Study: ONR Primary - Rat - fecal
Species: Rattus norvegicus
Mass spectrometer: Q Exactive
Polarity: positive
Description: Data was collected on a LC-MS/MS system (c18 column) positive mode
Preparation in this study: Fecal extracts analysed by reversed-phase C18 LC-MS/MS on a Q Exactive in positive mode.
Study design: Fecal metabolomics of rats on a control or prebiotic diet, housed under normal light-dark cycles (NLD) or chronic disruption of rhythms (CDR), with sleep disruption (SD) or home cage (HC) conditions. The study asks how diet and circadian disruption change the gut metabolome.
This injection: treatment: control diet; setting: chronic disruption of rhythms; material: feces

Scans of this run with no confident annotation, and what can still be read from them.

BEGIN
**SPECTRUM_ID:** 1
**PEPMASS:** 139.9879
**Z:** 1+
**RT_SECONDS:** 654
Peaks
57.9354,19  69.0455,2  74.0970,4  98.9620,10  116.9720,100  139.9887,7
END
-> Reads as inorganic or metal-containing ion. (p = 0.80)

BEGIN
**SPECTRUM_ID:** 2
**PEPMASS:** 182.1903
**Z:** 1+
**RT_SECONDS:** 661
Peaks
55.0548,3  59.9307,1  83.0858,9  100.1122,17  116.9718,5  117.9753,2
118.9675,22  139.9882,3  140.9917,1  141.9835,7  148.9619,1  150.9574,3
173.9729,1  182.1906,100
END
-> The ion is C12H24N+.

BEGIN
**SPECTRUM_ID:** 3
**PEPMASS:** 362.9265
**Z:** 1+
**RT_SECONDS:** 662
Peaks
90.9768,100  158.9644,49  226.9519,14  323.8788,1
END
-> Reads as salt cluster ion (C5H5O10Na6+). (p = 0.94)

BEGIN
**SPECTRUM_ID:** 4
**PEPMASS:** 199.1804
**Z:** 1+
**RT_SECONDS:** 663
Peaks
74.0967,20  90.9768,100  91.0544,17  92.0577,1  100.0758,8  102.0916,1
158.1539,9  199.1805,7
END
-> Tentative composition C11H23N2O+. Some main peaks are unassigned, so the spectrum may be mixed.

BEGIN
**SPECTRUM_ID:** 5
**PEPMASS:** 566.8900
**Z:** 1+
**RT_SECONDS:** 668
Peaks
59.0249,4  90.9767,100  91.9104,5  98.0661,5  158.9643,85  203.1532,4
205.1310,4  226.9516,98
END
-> Reads as inorganic or metal-containing ion. (p = 0.80)

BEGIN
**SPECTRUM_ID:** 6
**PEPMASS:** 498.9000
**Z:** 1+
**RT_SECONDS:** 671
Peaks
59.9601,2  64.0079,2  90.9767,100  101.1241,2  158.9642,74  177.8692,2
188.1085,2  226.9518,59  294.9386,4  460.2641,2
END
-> Reads as salt cluster ion (C7H3O10F6Na6+). (p = 0.96)

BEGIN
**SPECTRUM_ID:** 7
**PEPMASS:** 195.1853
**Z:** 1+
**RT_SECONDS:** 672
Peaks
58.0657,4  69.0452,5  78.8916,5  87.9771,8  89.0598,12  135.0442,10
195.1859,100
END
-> The ion is C12H23N2+. This scan alone may not settle the call.

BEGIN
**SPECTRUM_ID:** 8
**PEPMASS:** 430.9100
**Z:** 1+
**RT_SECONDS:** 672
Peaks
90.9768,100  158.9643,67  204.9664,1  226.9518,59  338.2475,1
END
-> Reads as inorganic or metal-containing ion. (p = 0.80)

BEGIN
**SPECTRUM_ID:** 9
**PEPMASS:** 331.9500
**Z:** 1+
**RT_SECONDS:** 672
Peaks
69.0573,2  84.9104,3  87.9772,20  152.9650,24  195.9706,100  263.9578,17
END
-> Reads as inorganic or metal-containing ion. (p = 0.80)

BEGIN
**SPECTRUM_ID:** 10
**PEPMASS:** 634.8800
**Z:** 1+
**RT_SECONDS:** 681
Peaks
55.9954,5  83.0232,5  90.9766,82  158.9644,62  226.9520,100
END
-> Reads as inorganic or metal-containing ion. (p = 0.80)

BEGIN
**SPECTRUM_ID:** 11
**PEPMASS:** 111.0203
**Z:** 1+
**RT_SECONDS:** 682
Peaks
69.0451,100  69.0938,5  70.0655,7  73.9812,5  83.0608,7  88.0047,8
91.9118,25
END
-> No annotation.

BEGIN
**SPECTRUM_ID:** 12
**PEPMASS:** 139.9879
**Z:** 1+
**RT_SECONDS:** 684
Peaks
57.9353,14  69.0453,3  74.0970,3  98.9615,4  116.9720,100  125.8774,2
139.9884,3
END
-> Reads as inorganic or metal-containing ion. (p = 0.80)

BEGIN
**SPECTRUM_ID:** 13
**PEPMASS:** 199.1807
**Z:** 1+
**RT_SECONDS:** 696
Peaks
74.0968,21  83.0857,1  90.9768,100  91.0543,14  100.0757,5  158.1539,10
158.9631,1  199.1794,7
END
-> Tentative composition C11H23N2O+. Some main peaks are unassigned, so the spectrum may be mixed.

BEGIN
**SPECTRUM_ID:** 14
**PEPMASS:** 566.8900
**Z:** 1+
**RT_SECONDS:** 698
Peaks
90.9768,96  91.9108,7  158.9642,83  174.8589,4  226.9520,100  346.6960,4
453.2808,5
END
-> Reads as inorganic or metal-containing ion. (p = 0.80)

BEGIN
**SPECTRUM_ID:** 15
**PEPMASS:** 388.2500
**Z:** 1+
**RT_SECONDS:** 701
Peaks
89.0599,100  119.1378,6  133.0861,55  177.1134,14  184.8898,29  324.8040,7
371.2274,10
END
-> Fragments with one fitting formula: 133.0861 C6H13O3+, 89.0599 C4H9O2+. Often a marker: 133.0861 (polyethylene glycol unit), 89.0599 (polyethylene glycol unit); isomers are possible. Tentative formulas, best first: C20H38NO4S+ 0.46.

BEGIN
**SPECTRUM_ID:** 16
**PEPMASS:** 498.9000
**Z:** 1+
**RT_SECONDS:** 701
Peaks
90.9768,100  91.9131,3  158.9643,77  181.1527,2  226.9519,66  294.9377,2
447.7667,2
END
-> Reads as salt cluster ion (C7H3O10F6Na6+). (p = 0.96)

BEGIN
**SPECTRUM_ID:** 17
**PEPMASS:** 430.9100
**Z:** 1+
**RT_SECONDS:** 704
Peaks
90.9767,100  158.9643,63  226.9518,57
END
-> Reads as inorganic or metal-containing ion. (p = 0.80)

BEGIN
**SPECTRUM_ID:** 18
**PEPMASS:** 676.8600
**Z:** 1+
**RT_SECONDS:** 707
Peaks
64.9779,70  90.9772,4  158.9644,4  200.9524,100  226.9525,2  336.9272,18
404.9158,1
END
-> Reads as inorganic or metal-containing ion. (p = 0.80)

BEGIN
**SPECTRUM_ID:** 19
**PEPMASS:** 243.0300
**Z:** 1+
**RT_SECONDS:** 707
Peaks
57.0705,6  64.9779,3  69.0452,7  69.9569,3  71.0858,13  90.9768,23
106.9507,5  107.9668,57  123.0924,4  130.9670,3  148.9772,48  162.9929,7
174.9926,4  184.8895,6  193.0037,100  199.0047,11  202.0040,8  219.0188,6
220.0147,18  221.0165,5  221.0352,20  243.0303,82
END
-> Fragments with one fitting formula: 69.0452 C3H5N2+.
